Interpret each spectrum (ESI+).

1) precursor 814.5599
104.106	23 = C5H14NO+
135.090	5
184.073	24 = C5H15NO4P+
313.276	11 = C22H35N+•
459.249	38 = C23H40O7P+
460.255	10
518.324	100 = C26H49NO7P+
519.328	29
536.255	6
552.508	5
Result: Tentative composition C44H81NO10P+. This scan alone may not settle the call. (p = 0.89). RT = 6.2 min.
Structure candidates, most likely first: p-isopgf2-pc, CCCCCCCCCCCCCCCC(=O)OCC(COP(=O)([O-])OCC[N+](C)(C)C)OC(=O)CCCC=CCC1C(O)CC(O)C1C=CC(O)CCCCC as [M+H-H2O]+ (12%); CCCCCCCCCCCCCCC=COCC(COP(=O)([O-])OCC[N+](C)(C)C)OC(=O)CCCC=CCC1C(=O)CC(O)C1C=CC(O)CCCCC as [M+H]+ (6%); CCCCCCCCCCCCCCC=COCC(COP(=O)([O-])OCC[N+](C)(C)C)OC(=O)CCCC=CCC1C(O)CC(=O)C1C=CC(O)CCCCC as [M+H]+ (4%); CCCCCCCCCCCCCCC=COC(COC(=O)CCCC=CCC1C(=O)CC(O)C1C=CC(O)CCCCC)COP(=O)([O-])OCC[N+](C)(C)C as [M+H]+ (4%); CCC=CCC(O)C=CC1C2CC(OO2)C1CC=CCCCC(=O)OC(COCCCCCCCCCCCCCCCC)COP(=O)([O-])OCC[N+](C)(C)C as [M+H]+ (3%); not listed (71%)

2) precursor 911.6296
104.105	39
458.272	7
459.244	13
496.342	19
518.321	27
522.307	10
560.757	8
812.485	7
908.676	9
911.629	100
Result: Composition C45H92NaO16+; not identified further. Another ion of the same compound would help confirm this. RT = 6.2 min

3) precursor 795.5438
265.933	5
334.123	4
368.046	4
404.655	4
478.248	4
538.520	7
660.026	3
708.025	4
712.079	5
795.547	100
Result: Tentative composition C39H80NaO14+. Another ion of the same compound would help confirm this. RT = 5.7 min

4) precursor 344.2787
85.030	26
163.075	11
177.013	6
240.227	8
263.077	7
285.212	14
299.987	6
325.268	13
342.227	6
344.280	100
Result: Tentative composition C19H38NO4+. RT = 4.9 min

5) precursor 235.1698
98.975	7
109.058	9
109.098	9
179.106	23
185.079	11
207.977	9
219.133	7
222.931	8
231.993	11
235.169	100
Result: Ion C15H23O2+, likely [M+H]+ of C15H22O2; structure open. RT = 5.7 min

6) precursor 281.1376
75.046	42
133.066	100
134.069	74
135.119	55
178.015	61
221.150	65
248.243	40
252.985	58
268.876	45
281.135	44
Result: Tentative composition C15H21O5+. This scan alone may not settle the call. Much of the strong signal is not assigned to this ion. RT = 5.5 min

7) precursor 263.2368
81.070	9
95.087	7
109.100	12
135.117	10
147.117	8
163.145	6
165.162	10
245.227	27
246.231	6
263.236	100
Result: Composition C18H31O+; not identified further. This scan alone may not settle the call. RT = 6.0 min

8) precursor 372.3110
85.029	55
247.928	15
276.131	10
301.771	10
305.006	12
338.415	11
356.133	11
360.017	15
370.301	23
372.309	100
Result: Tentative composition C21H42NO4+. RT = 5.6 min

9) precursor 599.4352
101.980	8
117.091	100 = C6H13O2+
162.918	8
175.131	37
233.176	26 = C12H25O4+
341.306	21
408.375	10
417.223	8
541.393	8 = C27H57O10+ (C3H6O lost)
541.743	9
Result: Tentatively PPG (10), CC(O)COC(C)COC(C)COC(C)COC(C)COC(C)COC(C)COC(C)COC(C)COC(C)CO (C30H62O11, [M+H]+). Class: Organooxygen compounds. (p = 0.65). RT = 4.9 min.
Structure candidates for C30H62O11 [M+H]+, most likely first: PPG (10), CC(O)COC(C)COC(C)COC(C)COC(C)COC(C)COC(C)COC(C)COC(C)COC(C)CO (65%); CC(O)COC(C)COC(C)COC(C)COC(C)COCC(C)OCC(C)OCC(C)OCC(C)OCC(C)O (18%); not listed (17%)

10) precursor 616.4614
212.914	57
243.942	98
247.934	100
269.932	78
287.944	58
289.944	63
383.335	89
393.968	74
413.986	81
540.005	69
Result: Composition C30H66NO11+; not identified further. This scan alone may not settle the call. Much of the strong signal is not assigned to this ion. RT = 4.9 min

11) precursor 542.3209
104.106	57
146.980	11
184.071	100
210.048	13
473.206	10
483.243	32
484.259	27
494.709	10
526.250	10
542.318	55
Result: Low-mass fragments fit 104.106 C5H14NO+. No confident formula. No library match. RT = 5.9 min

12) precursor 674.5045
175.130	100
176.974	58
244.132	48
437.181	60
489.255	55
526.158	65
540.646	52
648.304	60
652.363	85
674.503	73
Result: Tentative composition C33H72NO12+. This scan alone may not settle the call. Much of the strong signal is not assigned to this ion. RT = 5.2 min

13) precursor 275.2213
75.043	17 = C3H7O2+
85.100	23 = C6H13+ (C9H18O4 lost)
95.084	21 = C7H11+ (C8H20O4 lost)
109.101	35 = C8H13+ (C7H18O4 lost)
137.062	10
183.174	100 = C12H23O+ (C3H8O3 lost)
184.175	20
201.188	17
257.211	96 = C15H29O3+ (H2O lost)
258.213	31
Result: Probably MG 12:0, C15H30O4, as [M+H]+. (p = 0.88). RT = 5.6 min

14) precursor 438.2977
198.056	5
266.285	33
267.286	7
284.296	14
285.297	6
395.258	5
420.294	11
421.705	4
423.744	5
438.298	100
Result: A weak lead: LPE O-16:1, C21H44NO6P, [M+H]+. RT = 6.2 min

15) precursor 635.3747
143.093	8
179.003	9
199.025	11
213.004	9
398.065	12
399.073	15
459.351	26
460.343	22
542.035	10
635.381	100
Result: Tentative composition C33H56NaO10+. This scan alone may not settle the call. RT = 4.8 min

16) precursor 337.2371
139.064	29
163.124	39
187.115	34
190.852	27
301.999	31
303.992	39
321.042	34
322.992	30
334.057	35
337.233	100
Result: Tentative composition C20H33O4+. This scan alone may not settle the call. RT = 5.4 min

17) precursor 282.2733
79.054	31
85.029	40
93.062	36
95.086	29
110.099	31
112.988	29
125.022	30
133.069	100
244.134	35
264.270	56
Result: Low-mass fragments fit 79.054 C6H7+. No confident formula. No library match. RT = 5.5 min

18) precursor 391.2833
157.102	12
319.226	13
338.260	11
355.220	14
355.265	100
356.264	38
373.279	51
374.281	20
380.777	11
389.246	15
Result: Composition C24H39O4+; not identified further. RT = 4.9 min

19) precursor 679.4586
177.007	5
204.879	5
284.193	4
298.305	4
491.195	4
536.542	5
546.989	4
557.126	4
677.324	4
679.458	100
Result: Tentative composition C33H68NaO12+. Another ion of the same compound would help confirm this. RT = 5.1 min

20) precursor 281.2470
83.085	78 = C6H11+ (C12H22O2 lost)
95.084	29
97.101	80 = C7H13+ (C11H20O2 lost)
111.117	52 = C8H15+ (C10H18O2 lost)
125.133	24 = C9H17+ (C9H16O2 lost)
133.102	26 = C10H13+ (C8H20O2 lost)
163.148	27 = C12H19+ (C6H14O2 lost)
193.159	28 = C13H21O+ (C5H12O lost)
245.226	64 = C18H29+ (2 H2O lost)
263.237	100 = C18H31O+ (H2O lost)
Result: Ion C18H33O2+, likely [M+H]+ of C18H32O2; structure open. Class: Fatty Acyls. (p = 0.83). RT = 6.0 min

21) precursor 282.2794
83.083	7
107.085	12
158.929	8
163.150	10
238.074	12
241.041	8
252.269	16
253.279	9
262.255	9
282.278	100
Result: Ion C18H36NO+, likely [M+H]+ of C18H35NO; structure open. RT = 5.4 min

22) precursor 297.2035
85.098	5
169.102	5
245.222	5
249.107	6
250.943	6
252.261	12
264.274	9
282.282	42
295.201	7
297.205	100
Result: Composition C15H30NaO4+; not identified further. Another ion of the same compound would help confirm this. RT = 5.6 min

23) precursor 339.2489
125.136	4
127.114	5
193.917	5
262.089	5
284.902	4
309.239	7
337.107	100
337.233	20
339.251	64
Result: Tentative composition C18H36NaO4+. This scan alone may not settle the call. Much of the strong signal is not assigned to this ion. RT = 5.4 min

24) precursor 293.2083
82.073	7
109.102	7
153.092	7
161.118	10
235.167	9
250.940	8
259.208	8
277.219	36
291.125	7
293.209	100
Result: Composition C16H30NaO3+; not identified further. Another ion of the same compound would help confirm this. RT = 5.8 min

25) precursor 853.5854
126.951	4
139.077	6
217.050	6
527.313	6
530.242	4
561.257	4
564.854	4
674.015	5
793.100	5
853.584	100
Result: Composition C42H86NaO15+; not identified further. Another ion of the same compound would help confirm this. RT = 5.9 min

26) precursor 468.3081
104.105	27
125.001	8
184.073	69 = C5H15NO4P+
186.078	8
247.940	5
285.241	7 = C17H33O3+ (C5H14NO4P lost)
399.657	5
419.167	5
450.292	8
468.307	100 = precursor
Result: Composition C22H47NO7P+; not identified further. Class: Glycerophospholipids. This scan alone may not settle the call. (p = 0.98). RT = 5.4 min

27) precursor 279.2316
81.070	30 = C6H9+ (C12H22O2 lost)
93.069	7 = C7H9+ (C11H22O2 lost)
95.085	52 = C7H11+ (C11H20O2 lost)
109.101	48 = C8H13+ (C10H18O2 lost)
123.115	32
137.131	16
179.144	8 = C12H19O+ (C6H12O lost)
223.170	8 = C14H23O2+ (C4H8 lost)
261.223	12
279.233	100 = precursor
Result: Composition C18H31O2+; not identified further. This scan alone may not settle the call. (p = 0.98). RT = 5.6 min

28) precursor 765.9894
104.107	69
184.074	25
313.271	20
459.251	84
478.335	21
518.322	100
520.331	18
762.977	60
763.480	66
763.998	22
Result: Low-mass fragments fit 104.107 C5H14NO+. No confident formula. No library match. RT = 6.2 min

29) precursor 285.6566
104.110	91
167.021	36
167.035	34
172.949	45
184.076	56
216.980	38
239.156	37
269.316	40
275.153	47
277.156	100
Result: No confident formula. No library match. RT = 6.2 min

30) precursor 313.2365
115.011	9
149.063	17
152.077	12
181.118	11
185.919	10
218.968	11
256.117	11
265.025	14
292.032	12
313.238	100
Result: Tentative composition C18H33O4+. This scan alone may not settle the call. RT = 5.5 min

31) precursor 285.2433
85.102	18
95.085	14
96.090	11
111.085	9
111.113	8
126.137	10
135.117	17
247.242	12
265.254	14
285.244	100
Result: Low-mass fragments fit 95.085 C7H11+, 85.102 C6H13+. No confident formula. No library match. RT = 6.3 min

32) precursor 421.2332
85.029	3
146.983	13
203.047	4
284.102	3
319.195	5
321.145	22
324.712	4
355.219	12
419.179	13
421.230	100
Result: Tentatively Tri(butoxyethyl)phosphate, CCCCOCCOP(=O)(OCCOCCCC)OCCOCCCC (C18H39O7P, [M+Na]+). RT = 5.9 min

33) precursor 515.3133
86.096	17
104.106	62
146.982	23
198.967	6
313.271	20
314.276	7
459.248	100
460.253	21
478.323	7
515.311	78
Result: Precursor loses C4H8 to 459.248. Low-mass fragments fit 104.106 C5H14NO+, 86.096 C5H12N+. No confident formula. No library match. RT = 6.1 min

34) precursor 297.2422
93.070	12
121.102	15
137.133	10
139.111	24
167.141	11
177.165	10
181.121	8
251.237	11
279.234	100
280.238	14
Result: Composition C18H33O3+; not identified further. RT = 6.2 min

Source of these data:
Species: Homo sapiens
Instrument: impact
Sample: clinical group: healthy; method: C18 reverse phase, ESI positive, Maxis Impact HD; time: day 18; extract: ethanol-water (9:1); material: feces
Study: Malawi Legume Study
